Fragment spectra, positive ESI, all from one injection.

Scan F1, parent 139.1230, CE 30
83.0613; 30 [C4H7N2+ (C4H8 lost)] | 109.0765; 15 [C6H9N2+ (C2H6 lost)] | 110.0843; 45 | 121.0403; 6 | 139.1230; 999 [C8H15N2+ (precursor)]
C8H15N2+; most likely C8H14N2 as [M+H]+. No structure assigned. Elutes at 270 s.

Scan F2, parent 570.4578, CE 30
71.0864; 263 [C5H11+] | 89.0606; 999 [C4H9O2+] | 133.0860; 447 [C6H13O3+] | 201.9717; 293 | 208.2331; 301 | 326.1588; 248 | 371.9468; 284 | 396.2825; 310
Ion formula probably C29H64NO9+. Elutes at 270 s.
Ranked candidates for C29H60O9 [M+NH4]+: CCCCCCCCOCCOCCOCCOCCOCCOCCOCCOCCOCCCCC: 0.09; CCCCCCCCCCCCCOCCOCCOCCOCCOCCOCCOCCOCCO: 0.04; none of these: 0.87

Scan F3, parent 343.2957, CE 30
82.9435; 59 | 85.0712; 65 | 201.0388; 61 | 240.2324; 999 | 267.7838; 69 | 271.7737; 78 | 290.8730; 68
The ion is C19H39N2O3+. A better scan would help confirm this. Elutes at 270 s.

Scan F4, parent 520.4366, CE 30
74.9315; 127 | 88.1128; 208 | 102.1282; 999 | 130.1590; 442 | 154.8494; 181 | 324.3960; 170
No formula scored well. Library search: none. Elutes at 271 s.

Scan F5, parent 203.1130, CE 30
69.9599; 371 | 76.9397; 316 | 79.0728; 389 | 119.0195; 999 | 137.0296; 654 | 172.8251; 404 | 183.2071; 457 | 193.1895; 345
Likely magnesium adduct ion: MgC8H19O4+. A better scan would help confirm this. The spectrum may be mixed. Elutes at 271 s.

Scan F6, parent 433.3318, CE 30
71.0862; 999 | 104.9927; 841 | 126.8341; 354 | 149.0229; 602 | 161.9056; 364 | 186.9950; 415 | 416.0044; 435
Ion formula probably C27H45O4+. A better scan would help confirm this. Some main peaks are unassigned, so the spectrum may be mixed. Elutes at 271 s.

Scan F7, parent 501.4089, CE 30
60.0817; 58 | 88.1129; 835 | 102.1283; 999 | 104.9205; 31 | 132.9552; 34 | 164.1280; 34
Formula candidates: C28H57N2O3S+ (score 0.32, explains 80%). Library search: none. Elutes at 271 s.

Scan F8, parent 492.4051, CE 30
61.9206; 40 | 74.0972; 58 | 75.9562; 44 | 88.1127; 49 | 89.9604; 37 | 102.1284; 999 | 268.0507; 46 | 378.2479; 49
Ion formula probably C30H54NO4+. Elutes at 271 s.

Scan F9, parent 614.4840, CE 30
66.0391; 215 | 89.0605; 999 [C4H9O2+] | 133.0859; 539 [C6H13O3+] | 224.9331; 281 | 394.8339; 288
Tentatively CCCCCCCCCCCCCOCCOCCOCCOCCOCCOCCOCCOCCOCCO or a related isomer (C31H64O10, [M+NH4]+). Elutes at 272 s.
Ranked candidates for C31H64O10 [M+NH4]+: CCCCCCCCCCCCCOCCOCCOCCOCCOCCOCCOCCOCCOCCO: 0.35; none of these: 0.65

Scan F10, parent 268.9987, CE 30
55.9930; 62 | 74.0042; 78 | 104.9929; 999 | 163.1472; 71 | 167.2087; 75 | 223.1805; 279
Likely salt cluster ion: C6H9O6Na4+. A better scan would help confirm this. The spectrum may be mixed. Elutes at 272 s.

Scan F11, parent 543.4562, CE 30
63.0513; 98 | 102.1283; 999 [C6H16N+] | 130.1591; 235 [C8H20N+] | 144.0527; 128 | 422.7144; 140
Ion formula probably C27H63N2O8+. Another ion of the same compound would help confirm this. Elutes at 272 s.

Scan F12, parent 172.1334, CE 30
57.0709; 536 [C4H9+] | 74.0819; 106 | 84.0815; 209 [C5H10N+ (C4H8O2 lost)] | 112.0764; 999 [C6H10NO+ (C3H8O lost)] | 116.0534; 215 | 130.0869; 126 [C6H12NO2+ (C3H6 lost)] | 172.1335; 457 [C9H18NO2+ (precursor)]
C9H18NO2+; most likely C9H17NO2 as [M+H]+. No structure assigned. The spectrum may be mixed. Elutes at 272 s.

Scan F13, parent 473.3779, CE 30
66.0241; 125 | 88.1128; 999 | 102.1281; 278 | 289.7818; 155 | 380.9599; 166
No formula scored well. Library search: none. Elutes at 272 s.

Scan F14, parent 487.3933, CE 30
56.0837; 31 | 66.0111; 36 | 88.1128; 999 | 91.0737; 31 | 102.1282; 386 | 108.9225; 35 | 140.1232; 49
Formula candidates: C27H55N2O3S+ (score 0.18, explains 70%). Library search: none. Elutes at 273 s.

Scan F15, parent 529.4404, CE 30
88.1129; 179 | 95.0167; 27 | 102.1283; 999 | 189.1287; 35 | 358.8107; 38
Formula candidates: C30H61N2O3S+ (score 0.21, explains 90%). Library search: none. Elutes at 273 s.

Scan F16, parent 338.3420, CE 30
50.9123; 291 | 57.0708; 542 [C4H9+] | 68.8909; 333 | 69.0708; 579 [C5H9+] | 71.0867; 445 [C5H11+] | 80.0660; 312 | 338.3435; 999 [C22H44NO+ (precursor)]
Ion formula probably C22H44NO+. Elutes at 274 s.

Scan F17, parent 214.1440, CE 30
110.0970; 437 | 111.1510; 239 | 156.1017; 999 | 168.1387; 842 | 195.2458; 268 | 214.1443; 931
C11H20NO3+; most likely C11H19NO3 as [M+H]+. No structure assigned. Elutes at 274 s.

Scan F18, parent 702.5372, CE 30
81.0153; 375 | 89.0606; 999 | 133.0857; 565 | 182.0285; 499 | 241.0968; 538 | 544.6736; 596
Ion formula probably C46H73NO2P+. A better scan would help confirm this. Some main peaks are unassigned, so the spectrum may be mixed. Elutes at 274 s.

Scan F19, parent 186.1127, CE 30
58.0620; 322 | 109.0659; 465 [C7H9O+ (C2H7NO2 lost)] | 117.9009; 472 | 123.0809; 999 [C8H11O+ (CH5NO2 lost)] | 126.0920; 605 [C7H12NO+ (C2H4O2 lost)] | 133.9186; 383 | 161.1086; 410
Ion formula probably C9H16NO3+. Elutes at 275 s.

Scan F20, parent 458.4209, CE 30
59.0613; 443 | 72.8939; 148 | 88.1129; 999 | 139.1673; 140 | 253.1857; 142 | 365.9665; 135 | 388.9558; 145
No formula scored well. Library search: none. The spectrum may be mixed. Elutes at 275 s.

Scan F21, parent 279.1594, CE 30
55.0297; 34 | 57.0709; 120 [C4H9+] | 72.8914; 38 | 98.9760; 99 | 110.0808; 42 | 116.9862; 101 | 149.0235; 999 [C8H5O3+] | 149.1273; 46 | 177.0441; 92 | 192.8642; 43
C16H23O4+; most likely C16H22O4 as [M+H]+. No structure assigned. Class: Benzene and substituted derivatives. Elutes at 275 s.
Ranked candidates for C16H22O4 [M+H]+: MEHP, CCCCC(CC)COC(=O)c1ccccc1C(=O)O: 0.30; Dibutyl phthalate, CCCCOC(=O)c1ccccc1C(=O)OCCCC: 0.08; Octyl hydrogen phthalate, CCCCCCCCOC(=O)c1ccccc1C(=O)O: 0.06; Diisobutyl phthalate, CC(C)COC(=O)c1ccccc1C(=O)OCC(C)C: 0.04; none of these: 0.52

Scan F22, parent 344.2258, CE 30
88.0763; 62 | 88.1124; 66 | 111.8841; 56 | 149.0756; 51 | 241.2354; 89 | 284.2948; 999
No formula scored well. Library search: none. Elutes at 276 s.

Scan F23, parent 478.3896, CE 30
56.0446; 24 | 76.0194; 25 | 88.1129; 999 [C5H14N+] | 102.1283; 89 [C6H16N+] | 189.7806; 30 | 281.2607; 27 | 361.1027; 30 | 432.3724; 26
The ion is C29H52NO4+. A better scan would help confirm this. Elutes at 277 s.

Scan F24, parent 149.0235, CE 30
68.0559; 197 | 101.9885; 222 | 105.0340; 813 [C7H5O+ (CO2 lost)] | 149.0234; 999 [C8H5O3+ (precursor)]
Ion formula probably C8H5O3+. Possibly formed in the source. Elutes at 277 s.

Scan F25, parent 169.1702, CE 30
55.0550; 29 [C4H7+] | 57.0709; 93 [C4H9+] | 69.0708; 63 [C5H9+] | 71.0862; 66 [C5H11+ (C5H10N2 lost)] | 72.0816; 72 [C4H10N+ (C6H11N lost)] | 81.0705; 62 [C6H9+ (C4H12N2 lost)] | 84.0815; 164 [C5H10N+ (C5H11N lost)] | 86.0972; 372 [C5H12N+ (C5H9N lost)] | 100.1126; 64 [C6H14N+ (C4H7N lost)] | 109.0654; 134 | 113.1077; 41 [C6H13N2+ (C4H8 lost)] | 123.0808; 95 | 124.0839; 44 | 169.1700; 999 [C10H21N2+ (precursor)]
C10H21N2+; most likely C10H20N2 as [M+H]+. No structure assigned. Elutes at 278 s.

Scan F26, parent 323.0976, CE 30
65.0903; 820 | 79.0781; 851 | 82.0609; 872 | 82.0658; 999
Ion formula probably C12H19O10+. A better scan would help confirm this. Some main peaks are unassigned, so the spectrum may be mixed. Elutes at 278 s.

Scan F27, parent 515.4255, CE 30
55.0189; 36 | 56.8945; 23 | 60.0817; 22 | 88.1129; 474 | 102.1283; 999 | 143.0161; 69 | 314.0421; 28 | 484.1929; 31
No formula scored well. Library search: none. Elutes at 279 s.

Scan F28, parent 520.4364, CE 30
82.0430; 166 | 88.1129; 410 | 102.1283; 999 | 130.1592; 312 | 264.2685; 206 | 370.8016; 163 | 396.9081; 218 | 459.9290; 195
Formula candidates: C32H58NO4+ (score 0.72, explains 50%). Assuming C32H58NO4+: peaks explained: 130.1592 C8H20N+, 102.1283 C6H16N+, 88.1129 C5H14N+. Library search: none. Elutes at 280 s.

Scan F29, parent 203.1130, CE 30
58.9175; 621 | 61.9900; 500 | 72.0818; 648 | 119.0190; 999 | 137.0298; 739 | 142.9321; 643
Likely magnesium adduct ion: MgC8H19O4+. A better scan would help confirm this. Elutes at 280 s.

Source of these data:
Organism: Homo sapiens
Mass spectrometer: Thermo Q Exactive Orbitrap
This injection: clinical group: healthy control; material: whole blood; method: reversed-phase C18, positive mode; extract: methanol; disease state: Healthy control; chromatography: Reversed phase; Phenomenex Kinetex C18 (30 x 2.1mm,1.7um)
Study: Untargeted lipidomics characterization of blood samples from patients with maple syrup urine disease (MSUD) in comparison to healthy controls
